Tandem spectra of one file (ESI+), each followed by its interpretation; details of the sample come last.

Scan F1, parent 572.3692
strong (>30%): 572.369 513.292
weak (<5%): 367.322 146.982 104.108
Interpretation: The ion is C28H56NNaO7P+. This ion alone may not settle the call. It comes off at 2.6 min.

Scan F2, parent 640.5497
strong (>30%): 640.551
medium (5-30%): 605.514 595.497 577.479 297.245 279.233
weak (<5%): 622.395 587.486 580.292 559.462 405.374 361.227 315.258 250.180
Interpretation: Best ion formula, uncertain: C38H74NO6+. Class: Glycerolipids. It comes off at 2.6 min.
Peak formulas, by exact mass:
640.551 = C38H74NO6+ precursor
605.514 = C38H69O5+ loss of H2O + NH3
595.497 = C36H67O6+ loss of C2H7N
405.374 = C27H49O2+
315.258 = C21H33NO+•
297.245 = C18H33O3+
279.233 = C18H31O2+
250.180 = C15H24NO2+

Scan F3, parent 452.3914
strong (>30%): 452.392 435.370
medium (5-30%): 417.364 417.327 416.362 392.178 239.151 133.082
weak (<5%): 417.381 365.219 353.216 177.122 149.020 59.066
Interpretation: C24H54NO6+; most likely C24H50O6 as [M+NH4]+. No structure assigned. This scan alone may not settle the call. It comes off at 2.6 min.
Peak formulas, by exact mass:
452.392 = C24H54NO6+ precursor
435.370 = C24H51O6+ loss of NH3
Possible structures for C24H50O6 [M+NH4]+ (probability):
0.45 CCCCCCCCCCCCCCOCCOCCOCCOCCOCCO
0.55 something else

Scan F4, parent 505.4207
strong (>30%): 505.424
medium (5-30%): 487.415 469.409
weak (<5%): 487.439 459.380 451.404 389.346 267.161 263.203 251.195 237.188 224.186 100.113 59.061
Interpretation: Best ion formula, uncertain: C32H57O4+. This scan alone may not settle the call. It comes off at 2.6 min.

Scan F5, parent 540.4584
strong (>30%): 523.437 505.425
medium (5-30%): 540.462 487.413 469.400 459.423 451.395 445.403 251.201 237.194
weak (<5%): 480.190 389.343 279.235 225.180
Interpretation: Neutral losses: H2O + NH3 to 505.425. Candidate ion formulas, none certain: C32H62NO5+ (62% of fragment height). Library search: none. It comes off at 2.6 min.

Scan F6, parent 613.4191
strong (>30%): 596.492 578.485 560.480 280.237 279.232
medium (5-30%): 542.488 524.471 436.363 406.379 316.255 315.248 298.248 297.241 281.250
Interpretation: Best ion formula, uncertain: C36H62KO5+. This ion alone may not settle the call. It comes off at 2.6 min.

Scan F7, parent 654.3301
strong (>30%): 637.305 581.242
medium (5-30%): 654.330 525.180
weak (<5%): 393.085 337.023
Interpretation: Tentatively CC(C)(C)c1ccc(OP2(=O)OCC3(CO2)COP(=O)(Oc2ccc(C(C)(C)C)cc2C(C)(C)C)OC3)c(C(C)(C)C)c1 (C33H50O8P2, [M+NH4]+). It comes off at 2.6 min.
Peak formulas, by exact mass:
654.330 = C33H54NO8P2+ precursor
637.305 = C33H51O8P2+ loss of NH3
581.242 = C29H43O8P2+ loss of C4H11N
525.180 = C25H35O8P2+
Possible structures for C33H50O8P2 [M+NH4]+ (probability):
0.63 CC(C)(C)c1ccc(OP2(=O)OCC3(CO2)COP(=O)(Oc2ccc(C(C)(C)C)cc2C(C)(C)C)OC3)c(C(C)(C)C)c1
0.37 something else

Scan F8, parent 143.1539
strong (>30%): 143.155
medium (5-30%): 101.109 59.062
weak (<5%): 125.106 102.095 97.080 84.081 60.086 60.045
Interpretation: Best ion formula, uncertain: C8H19N2+. This ion alone may not settle the call. It comes off at 2.6 min.

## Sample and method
Run type: pooled QC
Study: Metabolomics Workbench ST000672 - GNPS - Diabetic Microvascular Plasma/Tissue Comparison (part II)
Accession: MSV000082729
